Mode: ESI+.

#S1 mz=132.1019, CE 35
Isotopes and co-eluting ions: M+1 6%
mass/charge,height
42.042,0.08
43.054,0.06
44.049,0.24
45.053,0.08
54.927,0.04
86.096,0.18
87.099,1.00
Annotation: Ion formula C6H14NO2+; adduct and structure open. Much of the strong signal is not assigned to this ion. RT 6.7 min.

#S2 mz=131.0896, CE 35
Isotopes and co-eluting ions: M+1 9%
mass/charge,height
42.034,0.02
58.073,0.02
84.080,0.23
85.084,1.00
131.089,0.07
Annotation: Ion formula C6H12NO2+; adduct and structure open. What was isolated is the M+1 isotope of that ion. RT 6.7 min.

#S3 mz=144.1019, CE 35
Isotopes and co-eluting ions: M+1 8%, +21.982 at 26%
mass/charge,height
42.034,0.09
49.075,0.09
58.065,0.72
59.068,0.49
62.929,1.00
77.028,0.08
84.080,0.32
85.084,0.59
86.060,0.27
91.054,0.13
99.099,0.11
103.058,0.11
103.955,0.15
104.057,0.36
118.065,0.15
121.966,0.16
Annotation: Tentative composition C7H14NO2+. Possibly formed in the source. Much of the strong signal is not assigned to this ion. RT 6.7 min.

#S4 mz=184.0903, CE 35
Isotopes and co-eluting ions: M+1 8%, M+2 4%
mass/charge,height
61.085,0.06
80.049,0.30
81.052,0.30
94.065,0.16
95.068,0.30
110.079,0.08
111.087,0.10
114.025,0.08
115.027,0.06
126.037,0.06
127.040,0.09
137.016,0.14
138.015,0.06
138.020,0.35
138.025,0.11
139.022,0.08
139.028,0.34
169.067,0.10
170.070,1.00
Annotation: Ion formula C8H14N3S+; adduct and structure open. A better scan would help confirm this. Much of the strong signal is not assigned to this ion. RT 6.7 min.

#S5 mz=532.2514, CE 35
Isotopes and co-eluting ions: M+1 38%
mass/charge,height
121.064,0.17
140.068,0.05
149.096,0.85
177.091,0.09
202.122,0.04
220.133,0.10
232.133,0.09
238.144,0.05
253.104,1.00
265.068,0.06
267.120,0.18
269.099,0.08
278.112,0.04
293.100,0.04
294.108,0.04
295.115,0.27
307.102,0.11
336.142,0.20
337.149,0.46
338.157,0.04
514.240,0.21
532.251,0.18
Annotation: Mass differences fit H2O to 514.240. Candidate ion formulas, none certain: C26H39NNaO9+ (92% of fragment height). If right, neutral C26H39NO9, [M+Na]+. If C26H39NNaO9+: assigned ions: 514.240 C26H37NNaO8+, 338.157 C15H25NNaO6+, 337.149 C14H25O9+, 336.142 C15H23NNaO6+, 295.115 C13H20NaO6+, 269.099 C11H18NaO6+, 267.120 C12H20NaO5+, 265.068 C11H14NaO6+, 253.104 C11H18NaO5+, 238.144 C13H20NO3+, 232.133 C14H18NO2+, 220.133 C13H18NO2+, 202.122 C13H16NO+, 177.091 C11H13O2+, 149.096 C10H13O+, 140.068 C5H11NNaO2+, 121.064 C8H9O+. RT 6.7 min.

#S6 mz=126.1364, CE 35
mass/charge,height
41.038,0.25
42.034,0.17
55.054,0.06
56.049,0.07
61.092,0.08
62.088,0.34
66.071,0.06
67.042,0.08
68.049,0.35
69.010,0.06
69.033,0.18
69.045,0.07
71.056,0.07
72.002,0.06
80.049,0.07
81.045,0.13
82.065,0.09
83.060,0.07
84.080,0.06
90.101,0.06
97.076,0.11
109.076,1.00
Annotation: Unassigned. RT 6.7 min.

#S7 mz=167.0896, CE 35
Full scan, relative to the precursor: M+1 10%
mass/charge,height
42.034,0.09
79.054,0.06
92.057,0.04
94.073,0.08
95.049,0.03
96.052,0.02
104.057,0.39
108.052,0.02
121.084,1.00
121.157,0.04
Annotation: Ion formula C9H12NO2+; adduct and structure open. What was isolated is the M+1 isotope of that ion. RT 6.7 min.

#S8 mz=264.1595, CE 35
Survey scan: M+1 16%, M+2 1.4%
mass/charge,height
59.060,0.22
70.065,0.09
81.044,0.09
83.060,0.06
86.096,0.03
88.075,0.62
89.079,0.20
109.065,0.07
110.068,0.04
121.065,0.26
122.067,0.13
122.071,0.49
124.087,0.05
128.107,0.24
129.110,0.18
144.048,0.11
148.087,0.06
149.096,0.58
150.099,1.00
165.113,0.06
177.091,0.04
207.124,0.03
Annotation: Ion C15H22NO3+, likely [M+H]+ of C15H21NO3; structure open. Much of the strong signal is not assigned to this ion. RT 6.7 min.

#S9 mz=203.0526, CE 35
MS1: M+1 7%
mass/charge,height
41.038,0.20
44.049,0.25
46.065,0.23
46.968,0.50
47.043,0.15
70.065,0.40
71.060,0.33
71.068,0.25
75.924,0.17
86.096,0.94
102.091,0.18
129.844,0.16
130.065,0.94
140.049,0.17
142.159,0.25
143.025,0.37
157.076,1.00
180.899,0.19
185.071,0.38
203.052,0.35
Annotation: By mass alone: 157.076 C10H9N2+, 130.065 C9H8N+, 71.060 C3H7N2+, 44.049 C2H6N+, 41.038 C3H5+. RT 6.7 min.

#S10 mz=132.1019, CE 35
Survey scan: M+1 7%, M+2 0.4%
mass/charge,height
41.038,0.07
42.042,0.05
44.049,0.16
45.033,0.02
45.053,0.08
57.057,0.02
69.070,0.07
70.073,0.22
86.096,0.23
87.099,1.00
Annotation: Ion formula C6H14NO2+; adduct and structure open. Much of the strong signal is not assigned to this ion. RT 6.7 min.

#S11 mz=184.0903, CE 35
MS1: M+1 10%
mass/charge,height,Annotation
42.994,0.06,
80.049,0.43,C5H6N+
94.065,0.36,C6H8N+
95.060,0.06,C5H7N2+
109.076,0.11,C6H9N2+
110.084,0.07,
113.017,0.08,C4H5N2S+
126.037,0.13,C6H8NS+
127.032,0.15,C5H7N2S+
137.016,0.37,
138.024,0.36,C6H6N2S+•
140.040,0.06,
151.032,0.08,
154.043,0.06,C6H8N3S+
169.066,1.00,C7H11N3S+•
184.090,0.61,C8H14N3S+ (precursor)
Annotation: Ion C8H14N3S+, likely [M+H]+ of C8H13N3S; structure open. (p = 0.72). RT 6.8 min.

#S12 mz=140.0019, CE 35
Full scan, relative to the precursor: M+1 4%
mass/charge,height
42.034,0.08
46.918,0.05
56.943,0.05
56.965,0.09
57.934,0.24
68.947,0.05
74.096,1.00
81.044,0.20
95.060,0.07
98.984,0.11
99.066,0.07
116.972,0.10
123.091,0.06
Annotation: Likely inorganic or metal-containing ion. A better scan would help confirm this. (p = 0.78). RT 6.8 min.

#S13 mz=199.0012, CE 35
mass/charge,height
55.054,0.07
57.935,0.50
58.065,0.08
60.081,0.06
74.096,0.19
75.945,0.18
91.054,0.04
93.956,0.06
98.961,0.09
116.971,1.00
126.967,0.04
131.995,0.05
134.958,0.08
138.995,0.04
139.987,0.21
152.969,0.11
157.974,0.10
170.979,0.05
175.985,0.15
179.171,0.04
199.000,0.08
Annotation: Likely inorganic or metal-containing ion. (p = 0.80). RT 6.8 min.

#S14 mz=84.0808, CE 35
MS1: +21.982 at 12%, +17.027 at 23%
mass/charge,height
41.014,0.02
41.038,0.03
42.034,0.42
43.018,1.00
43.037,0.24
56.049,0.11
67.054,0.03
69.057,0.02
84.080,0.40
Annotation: Tentative composition C5H10N+. Much of the strong signal is not assigned to this ion. RT 6.8 min.

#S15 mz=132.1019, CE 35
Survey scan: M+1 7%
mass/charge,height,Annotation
41.038,0.10,C3H5+
44.049,0.23,C2H6N+
57.057,0.03,
69.070,0.23,C5H9+
86.096,1.00,C5H12N+
Annotation: Likely Leucine, CC(C)CC(N)C(=O)O or a close isomer (C6H13NO2, [M+H]+). Likely class: Carboxylic acids and derivatives. (p = 0.78). RT 6.8 min.
Candidates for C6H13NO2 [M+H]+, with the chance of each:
- Leucine, CC(C)CC(N)C(=O)O 0.41
- something else 0.59

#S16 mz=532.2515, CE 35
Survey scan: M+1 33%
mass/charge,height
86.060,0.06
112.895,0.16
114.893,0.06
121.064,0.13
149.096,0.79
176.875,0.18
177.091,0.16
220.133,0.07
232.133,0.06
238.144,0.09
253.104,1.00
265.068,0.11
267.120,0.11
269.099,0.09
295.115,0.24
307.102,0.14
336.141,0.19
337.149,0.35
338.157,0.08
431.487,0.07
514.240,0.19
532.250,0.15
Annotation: Mass differences fit H2O to 514.240. Candidate ion formulas, none certain: C26H39NNaO9+ (84% of fragment height). If right, neutral C26H39NO9, [M+Na]+. If C26H39NNaO9+: peaks explained: 514.240 C26H37NNaO8+, 338.157 C15H25NNaO6+, 337.149 C14H25O9+, 336.141 C15H23NNaO6+, 307.102 C12H19O9+, 295.115 C13H20NaO6+, 269.099 C11H18NaO6+, 267.120 C12H20NaO5+, 265.068 C11H14NaO6+, 253.104 C11H18NaO5+, 238.144 C13H20NO3+, 232.133 C14H18NO2+, 220.133 C13H18NO2+, 177.091 C11H13O2+, 149.096 C10H13O+, 121.064 C8H9O+, 86.060 C4H8NO+. RT 6.8 min.

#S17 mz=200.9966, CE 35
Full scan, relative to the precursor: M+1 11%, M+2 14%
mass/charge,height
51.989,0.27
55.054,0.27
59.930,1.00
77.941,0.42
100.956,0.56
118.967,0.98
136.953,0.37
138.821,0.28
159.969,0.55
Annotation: Likely inorganic or metal-containing ion. (p = 0.80). RT 6.8 min.

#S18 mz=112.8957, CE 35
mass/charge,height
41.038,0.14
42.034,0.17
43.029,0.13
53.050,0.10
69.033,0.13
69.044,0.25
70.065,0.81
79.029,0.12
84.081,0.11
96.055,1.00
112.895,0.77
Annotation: Not annotated. RT 6.8 min.

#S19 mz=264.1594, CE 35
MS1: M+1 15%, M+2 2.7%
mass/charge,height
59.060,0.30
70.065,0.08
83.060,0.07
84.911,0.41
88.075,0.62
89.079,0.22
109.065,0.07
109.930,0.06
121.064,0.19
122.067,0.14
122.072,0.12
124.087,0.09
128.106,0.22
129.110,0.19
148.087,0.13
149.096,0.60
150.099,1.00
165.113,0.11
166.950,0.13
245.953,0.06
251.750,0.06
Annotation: Ion C15H22NO3+, likely [M+H]+ of C15H21NO3; structure open. Much of the strong signal is not assigned to this ion. RT 6.8 min.

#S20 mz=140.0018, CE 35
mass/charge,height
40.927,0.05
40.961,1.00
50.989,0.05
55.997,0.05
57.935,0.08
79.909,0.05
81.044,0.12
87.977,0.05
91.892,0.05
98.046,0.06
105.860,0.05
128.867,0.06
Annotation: Likely inorganic or metal-containing ion. (p = 0.80). RT 6.8 min.

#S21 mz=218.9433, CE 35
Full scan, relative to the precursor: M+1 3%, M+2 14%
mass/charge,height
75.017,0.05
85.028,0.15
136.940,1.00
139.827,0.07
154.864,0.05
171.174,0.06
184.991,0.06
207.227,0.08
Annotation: Reads as salt cluster ion (C2H6O6PNaK+). A better scan would help confirm this. (p = 0.95). RT 6.8 min.

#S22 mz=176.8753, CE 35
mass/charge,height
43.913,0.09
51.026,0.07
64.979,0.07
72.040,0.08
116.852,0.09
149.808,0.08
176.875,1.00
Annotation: Likely inorganic or metal-containing ion. (p = 0.65). RT 6.9 min.

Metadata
Sample origin: Homo sapiens
Acquired on: Thermo Orbitrap Fusion Lumos Tribrid
Clinical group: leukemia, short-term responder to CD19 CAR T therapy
Time: day 28 after CAR T infusion
Method: HILIC positive
Treatment: CD19 CAR T cell therapy
Material: bone marrow serum
Sample metadata: outcome: Short term responders
Study: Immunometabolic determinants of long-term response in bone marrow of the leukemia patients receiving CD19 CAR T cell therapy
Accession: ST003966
